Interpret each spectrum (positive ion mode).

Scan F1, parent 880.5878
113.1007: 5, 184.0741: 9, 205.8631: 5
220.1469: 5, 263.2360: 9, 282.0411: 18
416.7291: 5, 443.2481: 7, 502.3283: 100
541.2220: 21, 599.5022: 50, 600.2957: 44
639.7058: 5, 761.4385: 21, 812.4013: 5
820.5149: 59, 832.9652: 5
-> Ion formula probably C45H87NO13P+. This scan alone may not settle the call. Eluted at 1045 s.

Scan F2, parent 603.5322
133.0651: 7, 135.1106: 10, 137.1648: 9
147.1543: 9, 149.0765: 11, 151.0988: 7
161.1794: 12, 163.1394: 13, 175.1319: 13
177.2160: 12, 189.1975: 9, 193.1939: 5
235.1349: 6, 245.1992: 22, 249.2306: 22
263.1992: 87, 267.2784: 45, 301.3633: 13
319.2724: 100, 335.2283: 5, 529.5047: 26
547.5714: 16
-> Ion formula probably C39H71O4+. Eluted at 1046 s.

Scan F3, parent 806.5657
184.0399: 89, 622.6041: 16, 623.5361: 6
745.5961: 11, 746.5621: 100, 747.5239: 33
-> Ion formula probably C46H81NO8P+. Eluted at 1047 s.

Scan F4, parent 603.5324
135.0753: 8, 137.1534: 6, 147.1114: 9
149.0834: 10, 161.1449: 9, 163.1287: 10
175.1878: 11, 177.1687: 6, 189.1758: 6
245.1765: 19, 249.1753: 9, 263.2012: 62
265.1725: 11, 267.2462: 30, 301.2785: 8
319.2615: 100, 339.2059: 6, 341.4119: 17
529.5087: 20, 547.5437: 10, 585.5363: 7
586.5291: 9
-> Ion formula probably C39H71O4+. Eluted at 1056 s.

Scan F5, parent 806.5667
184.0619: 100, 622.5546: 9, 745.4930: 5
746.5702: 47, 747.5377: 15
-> Ion formula probably C46H81NO8P+. This scan alone may not settle the call. Eluted at 1066 s.

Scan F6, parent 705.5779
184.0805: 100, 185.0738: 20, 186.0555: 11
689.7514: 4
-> Ion formula probably C40H82O7P+. This scan alone may not settle the call. Much of the strong signal is not assigned to this ion. Eluted at 1091 s.

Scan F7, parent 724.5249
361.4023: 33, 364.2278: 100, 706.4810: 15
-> Ion formula probably C41H75NO7P+. This scan alone may not settle the call. Eluted at 1201 s.

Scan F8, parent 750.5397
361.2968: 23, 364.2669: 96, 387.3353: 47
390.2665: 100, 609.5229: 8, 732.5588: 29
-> Ion formula probably C43H77NO7P+. Eluted at 1209 s.

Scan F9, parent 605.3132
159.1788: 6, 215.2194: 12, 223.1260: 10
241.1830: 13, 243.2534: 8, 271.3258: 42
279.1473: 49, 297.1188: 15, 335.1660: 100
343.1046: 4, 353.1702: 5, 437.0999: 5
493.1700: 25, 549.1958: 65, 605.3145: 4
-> The ion is C33H51O6P2+. This scan alone may not settle the call. Much of the strong signal is not assigned to this ion. Eluted at 1209 s.

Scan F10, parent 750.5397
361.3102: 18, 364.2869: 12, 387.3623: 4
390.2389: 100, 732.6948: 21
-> Likely the lipid PE 38:4 (C43H78NO8P, [M+H-H2O]+). This scan alone may not settle the call. Eluted at 1219 s.
Peak assignments: 390.2389: C19H37NO5P+; 387.3623: C27H47O+; 361.3102: C24H41O2+

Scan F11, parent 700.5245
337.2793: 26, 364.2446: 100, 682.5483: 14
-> Ion formula probably C39H75NO7P+. Eluted at 1225 s.

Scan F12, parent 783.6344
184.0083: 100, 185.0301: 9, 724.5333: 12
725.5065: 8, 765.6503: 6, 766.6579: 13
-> The ion is C45H88N2O6P+. This scan alone may not settle the call. Eluted at 1237 s.

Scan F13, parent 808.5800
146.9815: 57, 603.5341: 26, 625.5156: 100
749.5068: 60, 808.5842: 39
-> Ion formula probably C44H84NNaO8P+. Likely class: Glycerophospholipids. Eluted at 1245 s.
Peak assignments: 808.5842: C44H84NNaO8P+ (precursor); 749.5068: C41H75NaO8P+ loss of C3H9N; 603.5341: C39H71O4+; 146.9815: C2H5NaO4P+

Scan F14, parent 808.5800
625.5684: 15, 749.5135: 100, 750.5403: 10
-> Ion formula probably C44H84NNaO8P+. Eluted at 1245 s.

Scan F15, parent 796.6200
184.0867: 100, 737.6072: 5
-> Ion formula probably C46H87NO7P+. This scan alone may not settle the call. Eluted at 1247 s.

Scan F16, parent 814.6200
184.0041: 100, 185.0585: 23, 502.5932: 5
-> Ion formula probably C46H87NO8P+. The selected precursor is its M+2 isotope peak. Eluted at 1251 s.

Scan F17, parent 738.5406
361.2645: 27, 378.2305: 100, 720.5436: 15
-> Tentatively the lipid PC 34:3 (C42H78NO8P, [M+H-H2O]+). Eluted at 1262 s.
Peak assignments: 378.2305: C22H35O3P+•

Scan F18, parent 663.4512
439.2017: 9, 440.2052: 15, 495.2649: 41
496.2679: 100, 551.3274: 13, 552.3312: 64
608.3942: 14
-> [M+H]+ of C42H63O4P, probably Tris(2,4-di-tert-butylphenyl)phosphate, CC(C)(C)c1ccc(OP(=O)(Oc2ccc(C(C)(C)C)cc2C(C)(C)C)Oc2ccc(C(C)(C)C)cc2C(C)(C)C)c(C(C)(C)C)c1. Eluted at 1266 s.

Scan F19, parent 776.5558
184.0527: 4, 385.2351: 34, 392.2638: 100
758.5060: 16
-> Ion formula probably C45H79NO7P+. This scan alone may not settle the call. Eluted at 1290 s.

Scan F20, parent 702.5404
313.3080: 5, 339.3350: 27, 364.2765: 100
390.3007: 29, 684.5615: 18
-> The ion is C39H77NO7P+. Likely class: Glycerophospholipids. This scan alone may not settle the call. Eluted at 1298 s.

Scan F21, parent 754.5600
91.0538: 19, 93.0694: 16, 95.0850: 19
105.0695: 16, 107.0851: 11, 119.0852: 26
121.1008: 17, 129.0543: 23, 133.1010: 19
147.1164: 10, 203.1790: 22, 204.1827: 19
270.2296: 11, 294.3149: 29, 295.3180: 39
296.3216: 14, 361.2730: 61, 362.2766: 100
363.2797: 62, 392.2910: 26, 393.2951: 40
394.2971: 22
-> Fragments with one fitting formula: 147.1164 C11H15+, 133.1010 C10H13+, 129.0543 C6H9O3+, 121.1008 C9H13+, 119.0852 C9H11+, 107.0851 C8H11+, 105.0695 C8H9+, 95.0850 C7H11+, 93.0694 C7H9+, 91.0538 C7H7+. Eluted at 1306 s.

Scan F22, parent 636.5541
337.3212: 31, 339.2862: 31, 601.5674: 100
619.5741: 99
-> Ion formula probably C39H74NO5+. This scan alone may not settle the call. Much of the strong signal is not assigned to this ion. Eluted at 1343 s.

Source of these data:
Organism or sample type: Homo sapiens
MS platform: LTQ Velos ETD
This injection: method: LC-MS/MS lipidomics, positive mode; material: blood plasma; clinical group: undiagnosed disease network participant (proband or relative)
Study: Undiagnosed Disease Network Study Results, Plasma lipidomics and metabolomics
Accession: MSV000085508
